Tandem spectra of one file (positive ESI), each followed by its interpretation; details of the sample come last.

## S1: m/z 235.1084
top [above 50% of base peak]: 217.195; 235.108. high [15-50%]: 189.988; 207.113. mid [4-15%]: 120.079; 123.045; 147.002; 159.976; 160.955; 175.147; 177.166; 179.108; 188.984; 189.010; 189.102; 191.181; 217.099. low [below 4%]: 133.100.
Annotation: Tentative composition C12H15N2O3+. Retention 9.7 min.

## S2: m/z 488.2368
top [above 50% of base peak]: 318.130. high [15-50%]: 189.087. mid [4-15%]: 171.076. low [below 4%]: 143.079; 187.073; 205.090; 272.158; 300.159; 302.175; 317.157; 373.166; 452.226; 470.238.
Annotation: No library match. Candidate ion formulas, none certain: C23H35N3NaO7+ (score 0.15, explains 90%). Retention 9.7 min.

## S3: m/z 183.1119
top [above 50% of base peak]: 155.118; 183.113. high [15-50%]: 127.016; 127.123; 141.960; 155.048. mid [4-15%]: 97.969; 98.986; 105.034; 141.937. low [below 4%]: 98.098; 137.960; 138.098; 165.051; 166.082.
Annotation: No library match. Candidate ion formulas, none certain: C9H15N2O2+ (score 0.43, explains 36%). Precursor loses CO to 155.118. By mass alone: 127.123 C7H15N2+. Retention 11.7 min.

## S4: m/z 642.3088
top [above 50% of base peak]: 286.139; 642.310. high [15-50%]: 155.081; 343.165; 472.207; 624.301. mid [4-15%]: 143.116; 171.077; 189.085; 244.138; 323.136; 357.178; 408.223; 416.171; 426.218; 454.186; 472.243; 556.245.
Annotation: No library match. No confident formula. Precursor loses H2O to 624.301. Retention 10.5 min.

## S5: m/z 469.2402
top [above 50% of base peak]: 354.175 [C15H24N5O5+]; 469.238 [C20H33N6O7+ (precursor)]. high [15-50%]: 226.117; 269.164; 297.154; 326.181 [C14H24N5O4+]; 341.178 [C10H25N6O7+]. mid [4-15%]: 172.105; 173.093 [C7H13N2O3+]; 181.098 [C9H13N2O2+]; 283.134; 308.163; 336.166 [C15H22N5O4+]; 398.200 [C17H28N5O6+ (loss of C3H5NO)]; 441.194. low [below 4%]: 115.083; 198.123; 254.115.
Annotation: Likely formula C20H32N6O7 ([M+H]+, ion C20H33N6O7+). Class: Polypeptides. A better scan would help confirm this. Retention 9.9 min.
Possible structures for C20H32N6O7 [M+H]+ (probability): 17% CC(N)C(=O)NCC(=O)N1CCCC1C(=O)NC(C)C(=O)NCC(=O)N1CCCC1C(=O)O (in silico) | 83% not listed

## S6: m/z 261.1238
top [above 50% of base peak]: 261.122 [C14H17N2O3+ (precursor)]. high [15-50%]: 215.118 [C13H15N2O+ (loss of CH2O2)]. mid [4-15%]: 120.081 [C8H10N+]; 187.123 [C12H15N2+ (loss of C2H2O3)]; 233.128 [C13H17N2O2+ (loss of CO)]; 243.112 [C14H15N2O2+ (loss of H2O)]. low [below 4%]: 68.052; 86.061 [C4H8NO+]; 170.095.
Annotation: [M+H]+ of C14H16N2O3; probably cyclo(-L-Phe-D-6-Hyp), O=C1C(Cc2ccccc2)N=C(O)C2(O)CCCN12 or a near isomer. Retention 11.8 min.
Possible structures for C14H16N2O3 [M+H]+ (probability): 30% cyclo(Phe-4-Hyp), O=C1C(Cc2ccccc2)N=C(O)C2CC(O)CN12 | 22% cyclo(-L-Phe-D-6-Hyp), O=C1C(Cc2ccccc2)N=C(O)C2(O)CCCN12 | 8% O=C1NC(Cc2ccccc2)C(=O)N2CCC(O)C12 | 6% 3S-hydroxylcyclo(S-Pro-S-Phe), O=C1NC(Cc2ccccc2)C(=O)N2C(O)CCC12 | 34% not listed

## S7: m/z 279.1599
top [above 50% of base peak]: 149.023 [C8H5O3+]. mid [4-15%]: 205.085 [C12H13O3+ (loss of C4H10O)]. low [below 4%]: 121.030; 201.049; 221.146; 261.032.
Annotation: Likely formula C16H22O4 ([M+H]+, ion C16H23O4+). Class: Benzene and substituted derivatives. Retention 11.7 min.
Possible structures for C16H22O4 [M+H]+ (probability): 30% Dibutyl phthalate, CCCCOC(=O)c1ccccc1C(=O)OCCCC | 6% Diisobutyl phthalate, CC(C)COC(=O)c1ccccc1C(=O)OCC(C)C | 64% not listed

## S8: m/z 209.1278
top [above 50% of base peak]: 181.136 [C10H17N2O+ (loss of CO)]. high [15-50%]: 153.141; 209.130 [C11H17N2O2+ (precursor)]. mid [4-15%]: 86.098. low [below 4%]: 68.052; 139.041; 167.077.
Annotation: Tentative composition C11H17N2O2+. Retention 11.7 min.

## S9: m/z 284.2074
top [above 50% of base peak]: 239.150 [C10H23O6+ (loss of C2H7N)]. mid [4-15%]: 133.085 [C6H13O3+]. low [below 4%]: 89.059; 89.067; 210.940; 246.049.
Annotation: Likely formula C12H26O6 ([M+NH4]+, ion C12H30NO6+). Retention 10.0 min.
Possible structures for C12H26O6 [M+NH4]+ (probability): 29% 3,6,9,12,15-Pentaoxaheptadecan-1-ol, CCOCCOCCOCCOCCOCCO | 71% not listed

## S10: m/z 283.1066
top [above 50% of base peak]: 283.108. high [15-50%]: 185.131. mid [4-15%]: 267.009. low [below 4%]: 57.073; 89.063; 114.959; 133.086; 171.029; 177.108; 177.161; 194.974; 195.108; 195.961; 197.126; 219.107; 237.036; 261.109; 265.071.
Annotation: Tentative composition C14H16N2NaO3+. A better scan would help confirm this. Retention 10.8 min.

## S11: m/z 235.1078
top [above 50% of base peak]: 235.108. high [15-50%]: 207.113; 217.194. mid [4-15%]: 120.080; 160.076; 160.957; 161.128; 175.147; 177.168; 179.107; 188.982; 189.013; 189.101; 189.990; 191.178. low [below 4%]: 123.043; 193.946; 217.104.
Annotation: Tentative composition C12H15N2O3+. Retention 10.0 min.

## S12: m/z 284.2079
top [above 50% of base peak]: 239.148 [C10H23O6+ (loss of C2H7N)]. high [15-50%]: 284.205 [C12H30NO6+ (precursor)]. mid [4-15%]: 133.086 [C6H13O3+]; 177.116. low [below 4%]: 151.103; 195.123; 221.138.
Annotation: Likely formula C12H26O6 ([M+NH4]+, ion C12H30NO6+). Class: Organooxygen compounds. A better scan would help confirm this. Retention 10.1 min.
Possible structures for C12H26O6 [M+NH4]+ (probability): 44% 3,6,9,12,15-Pentaoxaheptadecan-1-ol, CCOCCOCCOCCOCCOCCO | 56% not listed

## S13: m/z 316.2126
top [above 50% of base peak]: 216.123 [C10H18NO4+]; 316.212 [C16H30NO5+ (precursor)]. high [15-50%]: 176.092 [C7H14NO4+]. mid [4-15%]: 159.065 [C7H11O4+]; 260.150 [C12H22NO5+ (loss of C4H8)]. low [below 4%]: 184.170.
Annotation: [M+H]+ of C16H29NO5; best candidate, uncertain: COC(=O)CCC(=O)OCCN1C(C)(C)CC(O)CC1(C)C. Retention 11.0 min.
Possible structures for C16H29NO5 [M+H]+ (probability): 64% COC(=O)CCC(=O)OCCN1C(C)(C)CC(O)CC1(C)C | 6% C=C(CC(=O)OC)OOCCN1C(C)(C)CC(O)CC1(C)C | 3% COC(=O)CCC(=O)OCCN1C(C)(C)CCC(O)C1(C)C | 27% not listed

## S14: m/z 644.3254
top [above 50% of base peak]: 189.086; 428.249; 456.243. high [15-50%]: 255.135; 286.141; 343.162; 354.204; 357.178; 410.240; 411.224; 438.234; 644.328 [C27H46N7O11+ (precursor)]. mid [4-15%]: 187.071; 227.140 [C11H19N2O3+]; 270.182 [C13H24N3O3+]; 300.154; 329.182; 339.167.
Annotation: Likely formula C27H45N7O11 ([M+H]+, ion C27H46N7O11+). Retention 11.1 min.

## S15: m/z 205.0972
top [above 50% of base peak]: 205.097 [C11H13N2O2+ (precursor)]. high [15-50%]: 120.081 [C8H10N+ (loss of C3H3NO2)]; 177.103 [C10H13N2O+ (loss of CO)]. mid [4-15%]: 132.080 [C9H10N+ (loss of C2H3NO2)]; 160.076 [C10H10NO+ (loss of CH3NO)]. low [below 4%]: 114.044; 131.050 [C9H7O+ (loss of C2H6N2O)]; 148.075 [C9H10NO+ (loss of C2H3NO)]; 149.027; 159.031; 159.976; 188.067.
Annotation: Tentatively O=C1CNC(=O)C(Cc2ccccc2)N1 or a related isomer (C11H12N2O2, [M+H]+). Retention 10.6 min.
Possible structures for C11H12N2O2 [M+H]+ (probability): 56% O=C1CNC(=O)C(Cc2ccccc2)N1 | 44% not listed

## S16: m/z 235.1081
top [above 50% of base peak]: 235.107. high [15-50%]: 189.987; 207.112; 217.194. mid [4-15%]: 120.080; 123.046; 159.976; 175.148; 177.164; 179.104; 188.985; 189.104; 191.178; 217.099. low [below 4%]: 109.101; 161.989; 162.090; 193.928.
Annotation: Tentative composition C12H15N2O3+. Retention 9.8 min.

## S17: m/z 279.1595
top [above 50% of base peak]: 149.023 [C8H5O3+]. mid [4-15%]: 205.088 [C12H13O3+ (loss of C4H10O)]. low [below 4%]: 167.026; 201.042.
Annotation: Tentatively Dibutyl phthalate, CCCCOC(=O)c1ccccc1C(=O)OCCCC or a related isomer (C16H22O4, [M+H]+). Class: Benzene and substituted derivatives. Retention 11.6 min.
Possible structures for C16H22O4 [M+H]+ (probability): 41% Dibutyl phthalate, CCCCOC(=O)c1ccccc1C(=O)OCCCC | 12% Butyl isobutyl phthalate, CCCCOC(=O)c1ccccc1C(=O)OCC(C)C | 8% Octyl hydrogen phthalate, CCCCCCCCOC(=O)c1ccccc1C(=O)O | 3% Diisobutyl phthalate, CC(C)COC(=O)c1ccccc1C(=O)OCC(C)C | 36% not listed

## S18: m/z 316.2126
top [above 50% of base peak]: 216.123 [C10H18NO4+]; 316.212 [C16H30NO5+ (precursor)]. high [15-50%]: 176.092 [C7H14NO4+]. mid [4-15%]: 159.065 [C7H11O4+]; 260.150 [C12H22NO5+ (loss of C4H8)]. low [below 4%]: 184.170 [C11H22NO+].
Annotation: [M+H]+ of C16H29NO5; best candidate, uncertain: COC(=O)CCC(=O)OCCN1C(C)(C)CC(O)CC1(C)C. Retention 11.0 min.
Possible structures for C16H29NO5 [M+H]+ (probability): 64% COC(=O)CCC(=O)OCCN1C(C)(C)CC(O)CC1(C)C | 6% C=C(CC(=O)OC)OOCCN1C(C)(C)CC(O)CC1(C)C | 3% COC(=O)CCC(=O)OCCN1C(C)(C)CCC(O)C1(C)C | 27% not listed

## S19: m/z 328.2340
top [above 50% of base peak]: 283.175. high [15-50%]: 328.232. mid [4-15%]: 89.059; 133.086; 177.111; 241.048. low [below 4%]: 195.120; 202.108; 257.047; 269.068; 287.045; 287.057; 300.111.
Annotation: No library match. No confident formula. Precursor loses C2H7N to 283.175. By mass alone: 89.059 C4H9O2+. Retention 10.9 min.

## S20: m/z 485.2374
top [above 50% of base peak]: 370.174 [C15H24N5O6+]; 485.236 [C20H33N6O8+ (precursor)]. high [15-50%]: 173.092 [C7H13N2O3+]; 226.119 [C10H16N3O3+]; 242.113 [C10H16N3O4+]; 285.157; 295.142; 313.154; 341.187; 352.160. mid [4-15%]: 169.095; 273.121 [C10H17N4O5+]; 297.152; 307.144; 342.176 [C14H24N5O5+]; 352.182 [C12H26N5O7+]; 357.164; 357.188.
Annotation: Likely formula C20H32N6O8 ([M+H]+, ion C20H33N6O8+). A better scan would help confirm this. Retention 9.7 min.
Possible structures for C20H32N6O8 [M+H]+ (probability): 18% CC(NC(=O)C1CCCN1C(=O)CNC(=O)C(N)CO)C(=O)NCC(=O)N1CCCC1C(=O)O (in silico) | 82% not listed

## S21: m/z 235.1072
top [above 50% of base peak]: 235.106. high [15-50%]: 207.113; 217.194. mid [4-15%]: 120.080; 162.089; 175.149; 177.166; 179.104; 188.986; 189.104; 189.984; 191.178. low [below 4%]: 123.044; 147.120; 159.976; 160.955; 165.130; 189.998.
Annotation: Tentative composition C12H15N2O3+. Retention 10.5 min.

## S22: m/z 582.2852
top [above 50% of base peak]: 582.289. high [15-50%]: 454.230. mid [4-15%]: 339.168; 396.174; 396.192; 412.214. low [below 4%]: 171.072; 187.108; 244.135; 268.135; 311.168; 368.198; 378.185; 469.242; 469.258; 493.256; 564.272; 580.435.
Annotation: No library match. Candidate ion formulas, none certain: C28H44N3O8S+ (score 0.10, explains 96%). Precursor loses H2O to 564.272. Retention 10.0 min.

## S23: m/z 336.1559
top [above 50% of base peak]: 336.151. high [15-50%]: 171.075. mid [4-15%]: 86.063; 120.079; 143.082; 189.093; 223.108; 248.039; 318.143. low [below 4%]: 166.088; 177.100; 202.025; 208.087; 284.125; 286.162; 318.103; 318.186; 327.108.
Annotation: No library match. Candidate ion formulas, none certain: C16H22N3O5+ (score 0.50, explains 64%). Top candidate: [M+H]+ of C16H21N3O5. Assuming C16H22N3O5+: assigned ions: 318.143 C16H20N3O4+, 284.125 C12H18N3O5+, 223.108 C11H15N2O3+, 208.087 C13H10N3+, 189.093 C12H13O2+, 171.075 C7H11N2O3+, 143.082 C6H11N2O2+. Retention 10.5 min.

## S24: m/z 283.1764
top [above 50% of base peak]: 133.085 [C6H13O3+]; 283.174 [C12H27O7+ (precursor)]. high [15-50%]: 89.060 [C4H9O2+]; 177.109. mid [4-15%]: 185.131; 195.121; 239.140. low [below 4%]: 140.105; 151.101; 185.120; 195.140; 221.147; 239.153; 265.165.
Annotation: Tentative composition C12H27O7+. A better scan would help confirm this. Retention 10.9 min.

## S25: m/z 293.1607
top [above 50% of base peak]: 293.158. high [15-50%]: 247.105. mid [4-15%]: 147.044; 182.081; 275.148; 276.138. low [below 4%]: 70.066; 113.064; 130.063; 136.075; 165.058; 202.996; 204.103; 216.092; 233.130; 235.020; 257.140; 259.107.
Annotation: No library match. Candidate ion formulas, none certain: C12H22N4NaO3+ (score 0.09, explains 62%). Precursor loses 2 H2O to 257.140. By mass alone: 70.066 C4H8N+. Retention 10.1 min.

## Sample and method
Organism: Aspergillus sydowii
Mass spectrometer: TripleTOF 5600
Time: 4 days
Strain: EXF-12860
Material: culture supernatant
Method: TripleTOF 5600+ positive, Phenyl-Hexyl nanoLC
Treatment: 1 M NaCl (optimal)
Study: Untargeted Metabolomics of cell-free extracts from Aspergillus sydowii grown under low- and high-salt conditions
